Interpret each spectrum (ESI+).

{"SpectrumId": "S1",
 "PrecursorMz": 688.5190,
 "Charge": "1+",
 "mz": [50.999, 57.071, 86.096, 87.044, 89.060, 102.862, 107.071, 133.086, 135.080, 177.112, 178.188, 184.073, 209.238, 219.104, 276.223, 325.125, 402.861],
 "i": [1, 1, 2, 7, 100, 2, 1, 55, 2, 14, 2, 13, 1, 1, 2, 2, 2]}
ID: [M+NH4]+ of C34H70O12; a weak lead is CCCCCCCCCCCCOCCOCCOCCOCCOCCOCCOCCOCCOCCOCCOCCO or something close to it. Estimated probability 0.60. Eluted at 6.9 min.
Peak assignments: 87.044 = C4H7O2+; 89.060 = C4H9O2+; 133.086 = C6H13O3+; 177.112 = C8H17O4+; 184.073 = C9H12O4+•
Structure candidates for C34H70O12 [M+NH4]+, most likely first: CCCCCCCCCCCCOCCOCCOCCOCCOCCOCCOCCOCCOCCOCCOCCO 0.60; other 0.40

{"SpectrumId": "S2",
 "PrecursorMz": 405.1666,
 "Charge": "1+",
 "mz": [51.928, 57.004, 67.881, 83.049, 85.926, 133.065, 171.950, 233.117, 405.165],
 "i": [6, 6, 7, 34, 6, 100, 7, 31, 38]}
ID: Fragments with one fitting formula: 83.049 C5H7O+. Candidate ion formulas, none certain: C18H30O8P+ (score 0.28, explains 63%). Eluted at 6.9 min.

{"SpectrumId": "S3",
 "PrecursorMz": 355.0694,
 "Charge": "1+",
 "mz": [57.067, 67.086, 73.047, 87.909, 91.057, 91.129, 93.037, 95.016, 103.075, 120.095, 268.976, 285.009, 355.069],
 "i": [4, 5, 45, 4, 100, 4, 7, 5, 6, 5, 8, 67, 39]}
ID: Reads as siloxane background ion. Estimated probability 0.95. Eluted at 6.8 min.

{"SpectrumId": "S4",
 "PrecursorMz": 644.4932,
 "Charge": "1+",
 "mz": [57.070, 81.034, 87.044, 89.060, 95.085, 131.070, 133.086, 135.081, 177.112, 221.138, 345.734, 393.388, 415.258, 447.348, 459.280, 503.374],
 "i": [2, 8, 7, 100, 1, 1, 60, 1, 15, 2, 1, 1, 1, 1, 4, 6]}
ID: C32H70NO11+; most likely C32H66O11 as [M+NH4]+. No structure assigned. Likely class: Organooxygen compounds. Estimated probability 0.89. Eluted at 6.9 min.
Peak assignments: 81.034 = C5H5O+; 87.044 = C4H7O2+; 89.060 = C4H9O2+; 133.086 = C6H13O3+; 177.112 = C8H17O4+; 459.280 = C20H43O11+
Structure candidates for C32H66O11 [M+NH4]+, most likely first: CCCCCCCCCCCCOCCOCCOCCOCCOCCOCCOCCOCCOCCOCCO 0.37; CC(C)CC(C)CC(CC(C)C)OCCOCCOCCOCCOCCOCCOCCOCCOCCOCCO 0.06; CCCCCCCCCCC(C)OCCOCCOCCOCCOCCOCCOCCOCCOCCOCCO (in silico) 0.04; other 0.53

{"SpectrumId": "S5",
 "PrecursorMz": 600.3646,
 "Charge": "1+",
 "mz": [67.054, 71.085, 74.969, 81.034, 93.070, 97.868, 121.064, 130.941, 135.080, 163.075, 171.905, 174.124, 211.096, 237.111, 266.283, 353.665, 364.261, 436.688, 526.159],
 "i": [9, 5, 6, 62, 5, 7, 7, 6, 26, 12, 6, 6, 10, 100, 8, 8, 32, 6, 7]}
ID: Tentative composition C29H56NNaO8P+. A better scan would help confirm this. Estimated probability 0.69. Eluted at 6.8 min.
Peak assignments: 67.054 = C5H7+; 71.085 = C5H11+; 81.034 = C5H5O+; 93.070 = C7H9+; 121.064 = C8H9O+; 135.080 = C9H11O+; 163.075 = C10H11O2+; 174.124 = C10H17NNa+; 211.096 = C11H15O4+; 237.111 = C13H17O4+; 266.283 = C18H36N+; 364.261 = C18H39NO4P+

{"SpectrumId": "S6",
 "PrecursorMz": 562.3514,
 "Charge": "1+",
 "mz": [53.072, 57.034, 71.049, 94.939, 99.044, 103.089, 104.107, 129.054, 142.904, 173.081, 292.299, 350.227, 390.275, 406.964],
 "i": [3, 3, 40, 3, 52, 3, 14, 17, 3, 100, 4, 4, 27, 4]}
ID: Candidate ion formulas, none certain: C35H48NO5+ (score 0.72, explains 78%). Assuming C35H48NO5+: fragment formulas: 292.299 C20H38N+, 173.081 C8H13O4+, 129.054 C6H9O3+, 104.107 C5H14NO+, 99.044 C5H7O2+, 71.049 C4H7O+. Eluted at 6.9 min.

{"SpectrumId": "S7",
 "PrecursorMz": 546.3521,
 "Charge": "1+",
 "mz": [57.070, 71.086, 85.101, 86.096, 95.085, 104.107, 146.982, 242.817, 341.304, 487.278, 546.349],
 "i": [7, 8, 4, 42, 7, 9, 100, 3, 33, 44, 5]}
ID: C26H54NNaO7P+; most likely C26H54NO7P as [M+Na]+. No structure assigned. Likely class: Glycerophospholipids. Estimated probability 0.99. Eluted at 6.8 min.
Peak assignments: 57.070 = C4H9+; 71.086 = C5H11+; 85.101 = C6H13+; 86.096 = C5H12N+; 95.085 = C7H11+; 104.107 = C5H14NO+; 146.982 = C2H5NaO4P+; 341.304 = C21H41O3+; 487.278 = C23H45NaO7P+; 546.349 = precursor

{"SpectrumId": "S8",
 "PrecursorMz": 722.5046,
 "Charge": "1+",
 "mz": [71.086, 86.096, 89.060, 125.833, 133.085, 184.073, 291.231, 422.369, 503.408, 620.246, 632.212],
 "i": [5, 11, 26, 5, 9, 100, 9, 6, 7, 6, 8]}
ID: Fragments with one fitting formula: 133.085 C6H13O3+, 89.060 C4H9O2+, 86.096 C5H12N+, 71.086 C5H11+. Commonly read as 89.060 (polyethylene glycol unit), though other structures fit. Eluted at 6.8 min.

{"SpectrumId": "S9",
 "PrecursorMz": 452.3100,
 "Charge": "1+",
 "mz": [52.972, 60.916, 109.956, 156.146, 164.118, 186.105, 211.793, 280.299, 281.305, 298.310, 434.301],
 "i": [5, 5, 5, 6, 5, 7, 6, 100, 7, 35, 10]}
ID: Candidate ion formulas, none certain: C24H42N3O5+ (score 0.83, explains 56%). The first would be C24H41N3O5 as [M+H]+. Assuming C24H42N3O5+: main product ions: 434.301 C24H40N3O4+, 280.299 C19H38N+, 164.118 C9H14N3+. Eluted at 6.7 min.

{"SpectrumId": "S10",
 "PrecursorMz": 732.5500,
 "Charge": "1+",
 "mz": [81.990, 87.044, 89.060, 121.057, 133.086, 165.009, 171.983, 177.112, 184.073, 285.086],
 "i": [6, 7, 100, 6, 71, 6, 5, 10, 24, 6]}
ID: Fragments with one fitting formula: 133.086 C6H13O3+, 89.060 C4H9O2+, 87.044 C4H7O2+. Commonly read as 133.086 (polyethylene glycol unit), 89.060 (polyethylene glycol unit), though other structures fit. Eluted at 6.9 min.

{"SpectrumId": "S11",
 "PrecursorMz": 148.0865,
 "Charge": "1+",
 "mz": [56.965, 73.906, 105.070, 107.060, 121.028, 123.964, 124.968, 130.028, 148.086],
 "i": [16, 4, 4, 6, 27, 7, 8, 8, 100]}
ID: Tentative composition C8H10N3+. Eluted at 6.9 min.

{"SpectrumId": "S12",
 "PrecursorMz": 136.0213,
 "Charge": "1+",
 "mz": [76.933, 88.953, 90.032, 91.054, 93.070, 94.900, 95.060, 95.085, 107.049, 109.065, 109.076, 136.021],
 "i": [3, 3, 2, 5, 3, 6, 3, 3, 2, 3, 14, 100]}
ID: Reads as inorganic or metal-containing ion. A better scan would help confirm this. Estimated probability 0.78. Eluted at 6.7 min.

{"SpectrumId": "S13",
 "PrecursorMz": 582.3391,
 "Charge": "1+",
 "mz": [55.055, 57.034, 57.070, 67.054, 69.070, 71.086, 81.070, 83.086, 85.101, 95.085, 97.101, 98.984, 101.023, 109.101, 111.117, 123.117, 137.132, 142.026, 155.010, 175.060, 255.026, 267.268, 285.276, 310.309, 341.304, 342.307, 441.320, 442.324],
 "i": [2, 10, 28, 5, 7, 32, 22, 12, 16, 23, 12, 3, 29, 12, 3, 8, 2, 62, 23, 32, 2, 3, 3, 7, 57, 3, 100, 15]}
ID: Tentatively the lipid PE 22:1;O2 (C27H52NO10P, [M+H]+). Estimated probability 0.89. Eluted at 6.9 min.
Peak assignments: 57.034 = C3H5O+; 57.070 = C4H9+; 67.054 = C5H7+; 69.070 = C5H9+; 71.086 = C5H11+; 81.070 = C6H9+; 83.086 = C6H11+; 85.101 = C6H13+; 95.085 = C7H11+; 97.101 = C7H13+; 101.023 = C4H5O3+; 109.101 = C8H13+; 123.117 = C9H15+; 142.026 = C2H9NO4P+; 155.010 = C3H8O5P+; 175.060 = C7H11O5+; 310.309 = C20H40NO+; 341.304 = C21H41O3+; 441.320 = C25H45O6+

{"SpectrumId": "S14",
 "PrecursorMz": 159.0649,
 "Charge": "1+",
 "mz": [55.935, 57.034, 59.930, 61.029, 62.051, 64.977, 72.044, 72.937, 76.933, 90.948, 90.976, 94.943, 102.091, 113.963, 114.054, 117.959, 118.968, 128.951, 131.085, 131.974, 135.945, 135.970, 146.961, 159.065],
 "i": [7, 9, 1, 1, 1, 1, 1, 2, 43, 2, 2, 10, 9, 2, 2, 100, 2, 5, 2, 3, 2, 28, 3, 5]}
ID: Tentative composition C7H11O4+. A better scan would help confirm this. Some main peaks are unassigned, so the spectrum may be mixed. Eluted at 6.9 min.

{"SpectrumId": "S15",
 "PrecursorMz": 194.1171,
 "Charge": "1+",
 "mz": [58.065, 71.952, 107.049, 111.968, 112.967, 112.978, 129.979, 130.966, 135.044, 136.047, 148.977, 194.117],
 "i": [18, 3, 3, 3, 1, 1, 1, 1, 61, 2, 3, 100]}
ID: Tentatively (4-carboxyphenyl)methyl-trimethylazanium, C[N+](C)(C)Cc1ccc(C(=O)O)cc1 (C11H16NO2, [M]+). Estimated probability 0.58. Eluted at 6.7 min.
Peak assignments: 58.065 = C3H8N+; 107.049 = C7H7O+; 135.044 = C8H7O2+; 194.117 = precursor
Structure candidates for C11H16NO2 [M]+, most likely first: (4-carboxyphenyl)methyl-trimethylazanium, C[N+](C)(C)Cc1ccc(C(=O)O)cc1 0.58; (3-carboxyphenyl)methyl-trimethylazanium, C[N+](C)(C)Cc1cccc(C(=O)O)c1 0.06; other 0.36

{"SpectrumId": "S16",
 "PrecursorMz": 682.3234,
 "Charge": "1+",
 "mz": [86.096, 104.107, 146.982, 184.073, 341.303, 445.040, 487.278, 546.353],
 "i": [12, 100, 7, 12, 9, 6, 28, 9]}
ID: Fragments with one fitting formula: 104.107 C5H14NO+, 86.096 C5H12N+. Commonly read as 104.107 (choline), though other structures fit. Eluted at 6.9 min.

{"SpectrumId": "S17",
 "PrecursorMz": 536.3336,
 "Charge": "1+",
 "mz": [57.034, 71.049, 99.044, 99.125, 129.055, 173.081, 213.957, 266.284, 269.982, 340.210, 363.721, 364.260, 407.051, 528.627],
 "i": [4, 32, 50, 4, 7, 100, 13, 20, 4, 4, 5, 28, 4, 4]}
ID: Composition C26H51NO8P+; not identified further. Likely class: Glycerophospholipids. A better scan would help confirm this. Estimated probability 0.95. Eluted at 6.8 min.
Peak assignments: 71.049 = C4H7O+; 99.044 = C5H7O2+; 129.055 = C6H9O3+; 173.081 = C8H13O4+; 266.284 = C18H36N+; 364.260 = C18H39NO4P+

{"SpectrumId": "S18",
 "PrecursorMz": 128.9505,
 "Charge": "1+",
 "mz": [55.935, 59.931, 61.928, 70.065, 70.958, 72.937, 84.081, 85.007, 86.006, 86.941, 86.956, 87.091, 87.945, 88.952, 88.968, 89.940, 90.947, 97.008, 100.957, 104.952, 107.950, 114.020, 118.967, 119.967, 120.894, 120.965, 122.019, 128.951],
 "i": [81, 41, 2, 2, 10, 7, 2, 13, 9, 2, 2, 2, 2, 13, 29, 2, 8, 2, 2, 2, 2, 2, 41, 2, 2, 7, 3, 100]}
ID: Reads as inorganic or metal-containing ion. Estimated probability 0.80. Eluted at 6.7 min.

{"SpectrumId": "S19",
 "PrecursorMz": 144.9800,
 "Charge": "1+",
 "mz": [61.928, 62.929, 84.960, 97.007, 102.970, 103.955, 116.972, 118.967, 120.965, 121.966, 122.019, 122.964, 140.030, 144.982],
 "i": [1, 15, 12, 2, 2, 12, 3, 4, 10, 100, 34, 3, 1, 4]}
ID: Reads as inorganic or metal-containing ion. Estimated probability 0.80. Eluted at 6.9 min.

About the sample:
Species: Mus musculus
MS platform: Q Exactive
Preparation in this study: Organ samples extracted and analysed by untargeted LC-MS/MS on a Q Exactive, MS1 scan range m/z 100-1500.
Sample: material: brain; sex: female
Project: ABX 3D Mouse Plates 22-28
Repository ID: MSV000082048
